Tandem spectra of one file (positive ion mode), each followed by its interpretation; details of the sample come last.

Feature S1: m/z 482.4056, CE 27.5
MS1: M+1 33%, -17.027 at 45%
71.086/5 <C5H11+>, 82.945/4, 89.060/100, 90.977/11, 97.006/7, 97.009/6, 107.071/7 <C4H11O3+>, 120.939/4, 133.086/75, 149.117/11 <C7H17O3+>, 158.965/5, 164.921/8, 177.112/23, 192.966/4, 218.920/5, 220.935/4, 227.202/4, 228.122/4, 239.150/6 <C10H23O6+>, 265.318/4, 283.175/28 <C12H27O7+>, 306.853/6, 332.222/4, 352.850/4, 441.298/14, 452.431/4
Result: Likely formula C25H52O7 ([M+NH4]+, ion C25H56NO7+). Likely class: Organooxygen compounds. It comes off at 7.4 min.
Chance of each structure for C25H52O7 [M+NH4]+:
  CCCCCCCCCCCCCOCCOCCOCCOCCOCCOCCO 0.27
  CCCCCCCCCCCC(C)OCCOCCOCCOCCOCCOCCO (in silico) 0.08
  not listed 0.65

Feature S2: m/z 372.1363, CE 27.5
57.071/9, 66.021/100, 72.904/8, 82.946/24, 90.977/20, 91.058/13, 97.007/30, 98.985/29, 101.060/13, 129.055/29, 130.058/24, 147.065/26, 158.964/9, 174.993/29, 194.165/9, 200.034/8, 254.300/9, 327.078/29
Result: Low-mass fragments fit 147.065 C6H11O4+, 129.055 C6H9O3+, 101.060 C5H9O2+. No formula scored well. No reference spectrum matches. The spectrum may be mixed. It comes off at 7.5 min.

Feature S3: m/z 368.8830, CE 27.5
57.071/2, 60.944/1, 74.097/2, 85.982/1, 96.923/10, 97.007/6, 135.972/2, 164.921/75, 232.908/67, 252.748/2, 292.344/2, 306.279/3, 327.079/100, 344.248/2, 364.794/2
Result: Likely inorganic or metal-containing ion. The spectrum may be mixed. It comes off at 7.5 min.

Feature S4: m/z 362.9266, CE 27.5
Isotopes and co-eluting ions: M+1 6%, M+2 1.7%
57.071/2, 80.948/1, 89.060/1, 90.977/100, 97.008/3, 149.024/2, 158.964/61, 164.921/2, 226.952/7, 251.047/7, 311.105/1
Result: Reads as salt cluster ion (C5H5O10Na6+). It comes off at 7.5 min.

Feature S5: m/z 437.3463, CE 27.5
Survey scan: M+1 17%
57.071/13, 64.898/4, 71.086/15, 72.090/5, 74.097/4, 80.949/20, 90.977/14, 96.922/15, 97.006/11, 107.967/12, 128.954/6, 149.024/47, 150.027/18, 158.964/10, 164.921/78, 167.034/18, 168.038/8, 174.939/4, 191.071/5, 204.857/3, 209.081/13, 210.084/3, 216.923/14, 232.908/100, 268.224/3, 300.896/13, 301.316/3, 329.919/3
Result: Composition C26H46NO4+; not identified further. The selected precursor is its M+1 isotope peak. It comes off at 7.5 min.

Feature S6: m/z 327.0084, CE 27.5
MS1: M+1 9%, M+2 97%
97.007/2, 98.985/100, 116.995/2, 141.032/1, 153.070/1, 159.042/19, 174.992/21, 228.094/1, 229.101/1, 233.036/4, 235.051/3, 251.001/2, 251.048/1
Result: Best ion formula, uncertain: C9H19Cl3O4P+. It comes off at 7.5 min.

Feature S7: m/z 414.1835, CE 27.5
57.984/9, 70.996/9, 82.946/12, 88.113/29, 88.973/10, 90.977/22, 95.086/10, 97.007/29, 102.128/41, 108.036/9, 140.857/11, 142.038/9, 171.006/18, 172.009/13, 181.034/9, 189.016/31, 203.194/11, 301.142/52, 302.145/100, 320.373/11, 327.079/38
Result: Low-mass fragments fit 102.128 C6H16N+, 95.086 C7H11+, 88.113 C5H14N+. No formula scored well. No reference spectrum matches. The spectrum may be mixed. It comes off at 7.5 min.

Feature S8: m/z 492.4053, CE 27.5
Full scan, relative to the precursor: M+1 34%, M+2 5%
57.071/60 <C4H9+>, 59.050/2, 66.002/1, 71.086/99 <C5H11+>, 74.097/2, 85.102/100 <C6H13+>, 89.060/2, 90.977/2, 94.955/1, 97.007/4, 99.117/16 <C7H15+>, 102.128/16, 103.913/1, 118.989/1, 141.164/8 <C10H21+>, 149.024/69 <C8H5O3+>, 167.034/15 <C8H7O4+>, 191.071/9 <C11H11O3+>, 209.081/12 <C11H13O4+>, 220.935/3, 224.785/2, 236.864/2, 272.338/1, 287.830/2, 288.922/4, 291.816/1, 306.852/3, 361.000/1, 390.263/2, 470.221/2
Result: Likely formula C30H50O4 ([M+NH4]+, ion C30H54NO4+). Likely class: Benzene and substituted derivatives. It comes off at 7.5 min.

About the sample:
Organism: Homo sapiens
MS platform: Thermo Q Exactive Orbitrap
Study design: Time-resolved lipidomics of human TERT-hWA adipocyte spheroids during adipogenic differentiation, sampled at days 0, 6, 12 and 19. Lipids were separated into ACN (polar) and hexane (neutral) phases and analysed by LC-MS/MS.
Sample: treatment: adipogenic differentiation cocktail; material: Adipocyte spheroids; strain: TERT-hWA; method: ACN phase; reversed phase C18; positive mode; extract: ACN phase; time: day 6
Dataset: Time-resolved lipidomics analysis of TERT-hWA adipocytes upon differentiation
